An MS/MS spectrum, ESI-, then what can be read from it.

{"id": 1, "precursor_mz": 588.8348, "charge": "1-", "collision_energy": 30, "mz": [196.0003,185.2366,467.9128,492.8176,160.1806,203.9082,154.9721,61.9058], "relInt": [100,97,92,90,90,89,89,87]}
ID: Likely inorganic or metal-containing ion. Confidence 0.65. It comes off at 8.6 min.

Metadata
Mass spectrometer: Thermo Q Exactive HF-X Orbitrap
Run type: pooled QC
Method: reversed phase C30, polarity switching
Run details: sec fraction: QC Pool; material: Blood (plasma); chromatography: Reversed phase; Thermo Accucore C30 (150 x 2.1 mm, 2.6 µm); sample source: Plasma VLDL Fraction
Study: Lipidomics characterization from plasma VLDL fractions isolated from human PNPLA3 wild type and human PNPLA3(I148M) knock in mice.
